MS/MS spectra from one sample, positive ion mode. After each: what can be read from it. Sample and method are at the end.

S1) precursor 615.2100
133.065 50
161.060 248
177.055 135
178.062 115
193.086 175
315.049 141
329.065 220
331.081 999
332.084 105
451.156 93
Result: Formula candidates: C28H39O13S+ 0.14. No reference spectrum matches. Eluted at 250 s.

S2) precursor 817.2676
145.028 187 C9H5O2+
147.044 77 C9H7O2+
175.037 73 C8H8NaO3+
177.055 816 C10H9O3+
204.040 62
205.047 999 C9H10NaO4+
215.143 164 C15H19O+
265.154 197
429.153 73
441.205 99
Result: Best ion formula, uncertain: C41H46NaO16+. Eluted at 255 s.

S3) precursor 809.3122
145.028 223 C9H5O2+
147.044 47 C9H7O2+
175.039 165 C10H7O3+
177.054 999 C10H9O3+
178.058 43
207.065 576 C11H11O4+
248.128 55 C14H18NO3+
265.154 347 C14H21N2O3+
291.134 37
441.202 92 C24H29N2O6+
Result: Best ion formula, uncertain: C41H49N2O15+. Eluted at 239 s.

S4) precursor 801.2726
147.044 38
175.036 177 C8H8NaO3+
177.054 57 C10H9O3+
204.039 64
205.047 999 C9H10NaO4+
206.051 66
232.070 340 C11H13NaO4+•
245.078 55 C12H14NaO4+
395.109 81 C20H20NaO7+
429.151 331 C21H26NaO8+
Result: Best ion formula, uncertain: C41H46NaO15+. Eluted at 271 s.

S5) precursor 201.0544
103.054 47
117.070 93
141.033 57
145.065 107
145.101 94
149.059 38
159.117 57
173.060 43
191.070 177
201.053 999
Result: Ion formula C12H9O3+; adduct and structure open. Eluted at 236 s.

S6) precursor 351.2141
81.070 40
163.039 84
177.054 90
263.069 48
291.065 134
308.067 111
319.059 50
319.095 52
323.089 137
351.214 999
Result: Best ion formula, uncertain: C18H32NaO5+. This spectrum alone may not be enough to confirm it. Eluted at 239 s.

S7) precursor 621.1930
177.054 642 C10H9O3+
189.052 692 C9H10NaO3+
201.054 251 C12H9O3+
205.047 460 C9H10NaO4+
230.055 302 C11H11NaO4+•
250.081 999 C11H15NaO5+•
337.107 362 C20H17O5+
338.111 394
393.095 399 C20H18NaO7+
621.189 380 C31H34NaO12+ precursor
Result: Likely formula C31H34O12 ([M+Na]+, ion C31H34NaO12+). A better scan would help confirm this. Eluted at 255 s.
Structure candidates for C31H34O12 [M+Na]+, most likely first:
- COc1cc(C(O)C(CO)Oc2c(OC)cc(C3Oc4c(O)cc(C=CC=O)cc4C3CO)cc2OC)cc(OC)c1O (in silico) (0.10)
- something else (0.90)

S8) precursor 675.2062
149.060 45 C9H9O2+
153.018 39
153.054 40
310.118 45
315.049 96 C16H11O7+
328.131 114 C19H20O5+•
329.065 129 C17H13O7+
331.081 999 C17H15O7+
332.083 89
373.092 50 C19H17O8+
Result: Best ion formula, uncertain: C36H35O13+. Eluted at 248 s.

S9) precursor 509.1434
109.065 36
137.060 465 C8H9O2+
295.060 40 C17H11O5+
322.046 63
340.057 91
355.081 999 C19H15O7+
356.085 105
367.080 41 C20H15O7+
491.132 99 C27H23O9+ (loss of H2O)
509.143 72 C27H25O10+ precursor
Result: Likely formula C27H24O10 ([M+H]+, ion C27H25O10+). Eluted at 243 s.
Structure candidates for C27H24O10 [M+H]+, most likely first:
- COc1cc(C2c3c(cc(OC)c(O)c3OC)-c3oc4cc(O)cc(O)c4c(=O)c3C2CO)ccc1O (0.15)
- something else (0.85)

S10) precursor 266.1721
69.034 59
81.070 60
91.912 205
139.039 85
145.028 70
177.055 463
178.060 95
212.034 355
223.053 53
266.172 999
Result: Ion formula C13H25NNaO3+; adduct and structure open. This ion alone may not settle the call. Much of the strong signal is not assigned to this ion. Eluted at 262 s.

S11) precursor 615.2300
117.033 28
145.028 310 C9H5O2+
147.044 41 C9H7O2+
167.070 29
177.055 999 C10H9O3+
178.058 45
201.055 30
323.096 22
422.159 37
439.186 128 C24H27N2O6+
Result: Best ion formula, uncertain: C34H35N2O9+. Eluted at 267 s.

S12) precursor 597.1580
119.049 129 C8H7O+
137.060 425 C8H9O2+
147.044 999 C9H7O2+
153.018 100 C7H5O4+
181.049 83 C9H9O4+
207.066 85 C11H11O4+
315.086 340 C17H15O6+
329.065 125 C17H13O7+
462.094 803 C25H18O9+•
463.097 113
Result: Likely formula C30H28O13 ([M+H]+, ion C30H29O13+). Eluted at 273 s.

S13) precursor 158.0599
89.039 744 C7H5+ (loss of C3H3NO)
91.054 86 C7H7+ (loss of C3HNO)
115.964 91
117.033 999 C8H5O+ (loss of C2H3N)
117.070 221
125.002 111
130.065 144 C9H8N+ (loss of CO)
131.085 272
142.077 87
158.060 760 C10H8NO+ precursor
Result: Best ion formula, uncertain: C10H8NO+. Eluted at 269 s.

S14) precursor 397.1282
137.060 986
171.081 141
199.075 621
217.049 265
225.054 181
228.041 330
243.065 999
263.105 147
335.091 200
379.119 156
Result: Neutral losses: H2O to 379.119. Formula candidates: C22H21O7+ 0.77. Assuming C22H21O7+: assigned ions: 379.119 C22H19O6+, 335.091 C20H15O5+, 263.105 C18H15O2+, 243.065 C14H11O4+, 225.054 C14H9O3+, 217.049 C12H9O4+, 199.075 C13H11O2+, 171.081 C12H11O+, 137.060 C8H9O2+. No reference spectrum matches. Eluted at 238 s.

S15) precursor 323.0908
121.028 236 C7H5O2+
144.081 562
147.044 164 C9H7O2+
163.039 999 C9H7O3+
235.075 168 C16H11O2+ (loss of C3H4O3)
252.078 260 C16H12O3+•
263.070 244 C17H11O3+ (loss of C2H4O2)
267.101 163 C17H15O3+ (loss of C2O2)
280.072 143 C17H12O4+•
323.091 938 C19H15O5+ precursor
Result: Best ion formula, uncertain: C19H15O5+. Eluted at 246 s.
Structure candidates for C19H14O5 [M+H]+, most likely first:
- Floricolin P, COC1=C(c2ccccc2O)C(=O)C=C(c2ccc(O)cc2)C1=O (0.36)
- something else (0.64)

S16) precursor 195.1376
67.055 374 C5H7+
81.070 807 C6H9+
93.070 662 C7H9+
95.085 411 C7H11+
107.085 352 C8H11+ (loss of C4H8O2)
133.101 351 C10H13+ (loss of C2H6O2)
135.117 637 C10H15+ (loss of C2H4O2)
145.028 719
177.055 999
195.138 430 C12H19O2+ precursor
Result: Ion formula C12H19O2+; adduct and structure open. Eluted at 264 s.

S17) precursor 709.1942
137.059 304 C8H9O2+
145.029 243 C9H5O2+
147.044 238 C9H7O2+
177.055 804 C10H9O3+
178.057 118
217.046 115 C10H10NaO4+
251.092 94 C13H15O5+
329.085 371 C12H18NaO9+
339.123 118 C20H19O5+
403.099 999 C18H20NaO9+
Result: [M+Na]+ of C30H38O18; a weak lead is COc1cc(C=CC(=O)OCC2OC(COC(C)=O)(OC3OC(COC(C)=O)C(OC(C)=O)C(O)C3OC(C)=O)C(O)C2O)ccc1O or something close to it. A better scan would help confirm this. Eluted at 240 s.
Structure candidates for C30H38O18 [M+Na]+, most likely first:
- COc1cc(C=CC(=O)OC2C(O)C(CO)OC2(COC(C)=O)OC2OC(COC(C)=O)C(O)C(OC(C)=O)C2OC(C)=O)ccc1O (0.15)
- COc1cc(C=CC(=O)OCC2OC(COC(C)=O)(OC3OC(COC(C)=O)C(OC(C)=O)C(O)C3OC(C)=O)C(O)C2O)ccc1O (0.14)
- something else (0.71)

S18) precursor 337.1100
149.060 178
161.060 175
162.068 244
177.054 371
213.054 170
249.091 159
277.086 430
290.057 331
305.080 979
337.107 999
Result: Reads as calcium adduct ion (CaC17H19N3O2+). Eluted at 253 s.

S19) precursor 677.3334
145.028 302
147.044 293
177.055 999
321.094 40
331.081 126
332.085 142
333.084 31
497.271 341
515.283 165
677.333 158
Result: Neutral losses: C6H10O5 to 515.283, C6H12O6 to 497.271. Formula: undetermined. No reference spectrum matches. Eluted at 244 s.

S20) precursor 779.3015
145.028 214 C9H5O2+
177.054 999 C10H9O3+
178.058 44
248.128 31
265.154 221 C14H21N2O3+
291.133 24
441.202 58 C24H29N2O6+
Result: Likely formula C40H46N2O14 ([M+H]+, ion C40H47N2O14+). Likely class: Cinnamic acids and derivatives. Eluted at 241 s.

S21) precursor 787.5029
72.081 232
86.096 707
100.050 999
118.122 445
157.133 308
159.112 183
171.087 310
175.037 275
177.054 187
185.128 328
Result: By mass alone: 171.087 C6H11N4O2+, 159.112 C7H15N2O2+, 157.133 C8H17N2O+, 118.122 C6H16NO+, 100.050 C3H6N3O+, 86.096 C5H12N+, 72.081 C4H10N+. Possible markers: 86.096 (leucine or isoleucine immonium). Formula: undetermined. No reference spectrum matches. Eluted at 234 s.

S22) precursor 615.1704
145.029 101 C9H5O2+
147.044 68 C9H7O2+
153.018 103 C7H5O4+
177.055 215 C10H9O3+
241.050 72 C14H9O4+
299.056 100 C16H11O6+
315.049 187 C16H11O7+
329.065 478 C17H13O7+
331.081 999 C17H15O7+
332.084 89
Result: Best ion formula, uncertain: C30H31O14+. Eluted at 246 s.

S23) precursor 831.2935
98.060 68 C5H8NO+
115.086 103 C5H11N2O+
145.028 64 C9H5O2+
147.044 93 C9H7O2+
177.055 273 C10H9O3+
205.047 82 C9H10NaO4+
263.138 64 C14H19N2O3+
463.183 999 C24H28N2NaO6+
464.187 163
831.290 81 C41H48N2NaO15+ precursor
Result: Best ion formula, uncertain: C41H48N2NaO15+. This ion alone may not settle the call. Eluted at 240 s.

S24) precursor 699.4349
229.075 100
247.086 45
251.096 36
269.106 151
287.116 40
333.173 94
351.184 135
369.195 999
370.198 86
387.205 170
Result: Formula candidates: C39H65NaO7P+ 0.16. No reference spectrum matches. Eluted at 267 s.

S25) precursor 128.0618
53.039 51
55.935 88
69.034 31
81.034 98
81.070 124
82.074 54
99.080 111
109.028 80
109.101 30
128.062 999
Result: By mass alone: 53.039 C4H5+. Formula: undetermined. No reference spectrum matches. Eluted at 238 s.

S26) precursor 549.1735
107.049 205 C7H7O+
133.065 286 C9H9O+
147.044 999 C9H7O2+
148.047 159
167.070 187 C9H11O3+
223.060 121 C11H11O5+
292.073 123 C18H12O4+•
310.083 360 C18H14O5+•
325.107 553 C19H17O5+
337.107 125 C20H17O5+
Result: Likely formula C30H28O10 ([M+H]+, ion C30H29O10+). Eluted at 264 s.

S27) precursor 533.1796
119.049 95 C8H7O+
137.060 115 C8H9O2+
147.044 999 C9H7O2+
153.054 83 C8H9O3+
167.070 93 C9H11O3+
215.071 67 C13H11O3+
229.086 44 C14H13O3+
309.112 46 C19H17O4+
337.107 126 C20H17O5+
369.133 204 C21H21O6+
Result: Likely formula C30H28O9 ([M+H]+, ion C30H29O9+). Eluted at 272 s.

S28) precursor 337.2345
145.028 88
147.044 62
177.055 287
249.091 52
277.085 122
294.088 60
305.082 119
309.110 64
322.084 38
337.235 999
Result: Best ion formula, uncertain: C18H34NaO4+. This ion alone may not settle the call. Eluted at 263 s.

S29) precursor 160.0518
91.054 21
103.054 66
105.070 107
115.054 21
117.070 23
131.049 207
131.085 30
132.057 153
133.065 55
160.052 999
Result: Neutral losses: CO to 132.057. By mass alone: 115.054 C9H7+, 103.054 C8H7+, 91.054 C7H7+. Formula: undetermined. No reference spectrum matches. Eluted at 240 s.

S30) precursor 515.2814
117.033 24
137.060 88 C8H9O2+
145.028 283 C9H5O2+
147.044 75 C9H7O2+
151.039 23
177.054 999 C10H9O3+
178.057 69
353.231 32
455.260 55 C22H40NaO8+ (loss of C2H4O2)
515.282 955 C24H44NaO10+ precursor
Result: Likely formula C24H44O10 ([M+Na]+, ion C24H44NaO10+). Eluted at 238 s.

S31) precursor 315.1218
161.059 298 C10H9O2+
195.081 149 C14H11O+
223.075 241 C15H11O2+ (loss of C3H8O3)
237.091 118 C16H13O2+ (loss of C2H6O3)
251.070 76 C16H11O3+ (loss of C2H8O2)
255.101 251 C16H15O3+ (loss of C2H4O2)
265.084 136
283.096 999 C17H15O4+ (loss of CH4O)
284.101 181
315.120 309 C18H19O5+ precursor
Result: Ion formula C18H19O5+; adduct and structure open. A better scan would help confirm this. Eluted at 250 s.

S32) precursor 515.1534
145.028 247 C9H5O2+
177.054 999 C10H9O3+
178.058 72
303.086 33
353.228 60
Result: Likely formula C26H26O11 ([M+H]+, ion C26H27O11+). Likely class: Cinnamic acids and derivatives. Eluted at 233 s.
Structure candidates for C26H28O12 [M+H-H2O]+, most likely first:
- COc1cc(C=CC(=O)OC2C(O)C(O)C(O)C(OC(=O)C=Cc3ccc(O)c(OC)c3)C2O)ccc1O (0.09)
- COc1cc(C=CC(=O)OC2C(O)C(O)C(OC(=O)C=Cc3ccc(O)c(OC)c3)C(O)C2O)ccc1O (0.06)
- something else (0.85)

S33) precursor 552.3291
86.096 155 C5H12N+
104.107 660 C5H14NO+
137.060 21
147.044 57 C9H7O2+
177.055 24
184.073 999 C5H15NO4P+
552.330 70 C26H51NO9P+ precursor
Result: A weak lead: LPC 18:2;O2, C26H50NO9P, [M+H]+. Eluted at 273 s.

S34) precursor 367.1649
145.028 304 C9H5O2+
147.044 250 C9H7O2+
174.091 42 C11H12NO+
177.055 999 C10H9O3+
178.058 34
221.044 60
307.059 54
335.054 101
335.091 38
349.070 67
Result: [M+H]+ of C21H22N2O4; best candidate, uncertain: COc1ccc2[nH]cc(CCNC(=O)C=Cc3ccc(O)c(OC)c3)c2c1. Eluted at 262 s.
Structure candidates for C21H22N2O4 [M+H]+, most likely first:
- COc1ccc2[nH]cc(CCNC(=O)C=Cc3ccc(O)c(OC)c3)c2c1 (0.56)
- something else (0.44)

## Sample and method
Source given for the study: C57BL/6N
MS platform: Q Exactive
Material: rodent bedding
Extract: methanol-water (1:1)
Method: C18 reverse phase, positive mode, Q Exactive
Latitude and longitude as deposited: 42.06 N, 87.67 W
Time: necropsy
Title: ONR Primary - Stool
Tags: sleep, GNPS, ONR, Stool, Metabolomics
